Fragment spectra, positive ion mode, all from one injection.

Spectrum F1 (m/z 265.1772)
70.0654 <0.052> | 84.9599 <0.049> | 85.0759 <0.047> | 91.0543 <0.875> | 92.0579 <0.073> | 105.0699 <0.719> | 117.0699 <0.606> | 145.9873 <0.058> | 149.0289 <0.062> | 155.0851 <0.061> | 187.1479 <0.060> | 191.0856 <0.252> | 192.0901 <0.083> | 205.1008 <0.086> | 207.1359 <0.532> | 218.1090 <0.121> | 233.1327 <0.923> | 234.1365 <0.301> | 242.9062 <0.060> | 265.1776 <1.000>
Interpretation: Composition C19H22N+; not identified further. Likely class: Dibenzocycloheptenes. The selected precursor is its M+1 isotope peak. Confidence 0.92. It comes off at 256 s.

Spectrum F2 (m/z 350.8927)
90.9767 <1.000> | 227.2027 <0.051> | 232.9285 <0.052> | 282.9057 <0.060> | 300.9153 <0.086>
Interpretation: Reads as inorganic or metal-containing ion. Confidence 0.80. It comes off at 270 s.

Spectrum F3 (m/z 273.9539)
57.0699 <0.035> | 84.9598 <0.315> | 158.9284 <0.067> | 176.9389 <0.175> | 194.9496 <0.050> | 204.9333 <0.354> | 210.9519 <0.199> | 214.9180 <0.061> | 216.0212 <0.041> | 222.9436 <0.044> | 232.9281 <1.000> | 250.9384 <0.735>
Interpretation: Reads as inorganic or metal-containing ion. Confidence 0.80. It comes off at 266 s.

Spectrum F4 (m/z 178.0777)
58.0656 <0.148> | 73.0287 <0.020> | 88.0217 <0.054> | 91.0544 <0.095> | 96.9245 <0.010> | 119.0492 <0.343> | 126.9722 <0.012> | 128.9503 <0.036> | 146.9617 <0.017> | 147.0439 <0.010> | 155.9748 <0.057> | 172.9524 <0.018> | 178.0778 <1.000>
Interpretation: Unassigned. It comes off at 261 s.

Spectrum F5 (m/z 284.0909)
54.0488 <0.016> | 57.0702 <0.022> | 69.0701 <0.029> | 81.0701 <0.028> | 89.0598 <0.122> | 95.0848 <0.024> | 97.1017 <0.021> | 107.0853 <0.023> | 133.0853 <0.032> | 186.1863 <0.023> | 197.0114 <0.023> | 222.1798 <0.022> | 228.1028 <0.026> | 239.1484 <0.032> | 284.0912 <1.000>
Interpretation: Ion formula probably C16H14NO4+. It comes off at 255 s.

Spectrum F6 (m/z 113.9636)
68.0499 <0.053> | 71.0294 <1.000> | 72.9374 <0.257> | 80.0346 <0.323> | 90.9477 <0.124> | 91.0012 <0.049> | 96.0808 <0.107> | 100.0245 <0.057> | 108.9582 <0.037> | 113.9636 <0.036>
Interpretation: Likely iron adduct ion: FeC2H4NO+. A better scan would help confirm this. Confidence 0.95. It comes off at 267 s.

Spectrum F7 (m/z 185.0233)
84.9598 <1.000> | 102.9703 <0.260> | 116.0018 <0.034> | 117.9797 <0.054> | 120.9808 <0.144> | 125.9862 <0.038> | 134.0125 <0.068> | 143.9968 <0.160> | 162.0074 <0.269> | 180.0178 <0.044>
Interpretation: Likely calcium adduct ion: CaC5H9N2O3+. Confidence 0.93. It comes off at 267 s.

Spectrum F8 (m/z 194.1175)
58.0656 <0.152> (C3H8N+ loss of C8H8O2) | 89.0598 <0.031> | 107.0492 <0.031> (C7H7O+ loss of C4H9NO) | 135.0441 <0.539> (C8H7O2+ loss of C3H9N) | 136.0477 <0.020> | 194.1177 <1.000> (C11H16NO2+ precursor)
Interpretation: [M]+ of C11H16NO2; best candidate, uncertain: (4-carboxyphenyl)methyl-trimethylazanium, C[N+](C)(C)Cc1ccc(C(=O)O)cc1. Confidence 0.58. It comes off at 268 s.
Candidates for C11H16NO2 [M]+, with the chance of each: (4-carboxyphenyl)methyl-trimethylazanium, C[N+](C)(C)Cc1ccc(C(=O)O)cc1 0.58; (3-carboxyphenyl)methyl-trimethylazanium, C[N+](C)(C)Cc1cccc(C(=O)O)c1 0.06; other 0.36

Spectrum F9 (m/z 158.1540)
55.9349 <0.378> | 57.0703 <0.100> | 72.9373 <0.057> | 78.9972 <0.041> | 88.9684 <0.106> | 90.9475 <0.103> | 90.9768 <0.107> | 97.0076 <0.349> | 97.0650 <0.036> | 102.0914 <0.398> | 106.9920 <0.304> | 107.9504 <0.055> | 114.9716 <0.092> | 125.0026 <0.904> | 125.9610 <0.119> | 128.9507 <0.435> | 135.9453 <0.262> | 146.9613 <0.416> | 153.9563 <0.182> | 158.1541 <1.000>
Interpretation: C9H20NO+; most likely C9H19NO as [M+H]+. No structure assigned. Some main peaks are unassigned, so the spectrum may be mixed. It comes off at 266 s.

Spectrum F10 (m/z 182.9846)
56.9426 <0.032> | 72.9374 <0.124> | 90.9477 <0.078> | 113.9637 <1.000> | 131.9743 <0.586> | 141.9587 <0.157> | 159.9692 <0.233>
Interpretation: Reads as inorganic or metal-containing ion. Confidence 0.80. It comes off at 258 s.

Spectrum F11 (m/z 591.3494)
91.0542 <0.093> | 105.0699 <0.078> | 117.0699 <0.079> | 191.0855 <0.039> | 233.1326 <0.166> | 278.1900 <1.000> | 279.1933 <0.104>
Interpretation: No annotation. It comes off at 259 s.

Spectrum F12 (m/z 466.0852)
69.0339 <0.186> (C4H5O+) | 77.0348 <0.043> | 95.0674 <0.036> | 108.0443 <0.066> (C6H6NO+) | 140.0680 <0.072> | 154.0606 <0.071> (C6H8N3O2+) | 155.0690 <0.340> (C6H9N3O2+•) | 156.0116 <0.976> (C6H6NO2S+) | 156.0768 <0.678> (C6H10N3O2+) | 183.0938 <0.045> | 243.0879 <0.158> | 262.9231 <0.061> | 307.1374 <0.041> | 310.0721 <0.268> | 455.3307 <0.042> | 466.0856 <1.000> (C18H20N5O6S2+ precursor)
Interpretation: [M+H]+ of C18H19N5O6S2, probably COc1cc(NS(=O)(=O)c2ccc(NS(=O)(=O)c3ccc(N)cc3)cc2)nc(OC)n1. Likely class: Benzene and substituted derivatives. Confidence 0.74. It comes off at 256 s.
Candidates for C18H19N5O6S2 [M+H]+, with the chance of each: COc1cc(NS(=O)(=O)c2ccc(NS(=O)(=O)c3ccc(N)cc3)cc2)nc(OC)n1 0.74; other 0.26

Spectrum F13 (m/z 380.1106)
284.0918 <0.068> (C16H14NO4+ loss of C3H5NaO2) | 312.1224 <1.000> | 313.1259 <0.117> | 334.1047 <0.682> (C18H17NNaO4+ loss of CH2O2) | 335.1087 <0.084>
Interpretation: C19H19NNaO6+; most likely C19H19NO6 as [M+Na]+. No structure assigned. Another ion of the same compound would help confirm this. Confidence 0.82. It comes off at 254 s.

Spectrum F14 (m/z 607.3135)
91.0542 <0.083> (C7H7+) | 105.0700 <0.078> (C8H9+) | 117.0700 <0.068> (C9H9+) | 191.0857 <0.036> | 233.1327 <0.161> (C18H17+) | 278.1900 <1.000> (C20H24N+) | 279.1932 <0.160>
Interpretation: Ion formula probably C33H43N4O7+. A better scan would help confirm this. Confidence 0.70. It comes off at 261 s.

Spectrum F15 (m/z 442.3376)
59.0496 <1.000> (C3H7O+) | 117.0909 <0.406> (C6H13O2+) | 175.1326 <0.181> (C9H19O3+) | 232.9284 <0.035>
Interpretation: [M+NH4]+ of C21H44O8, probably PPG (7), CC(O)COC(C)COC(C)COC(C)COC(C)COC(C)COC(C)CO. Likely class: Organooxygen compounds. Confidence 0.84. It comes off at 254 s.
Candidates for C21H44O8 [M+NH4]+, with the chance of each: PPG (7), CC(O)COC(C)COC(C)COC(C)COC(C)COC(C)COC(C)CO 0.84; CC(O)COCC(C)OCC(C)OCC(C)OCC(C)OCC(C)OCC(C)O 0.03; other 0.13
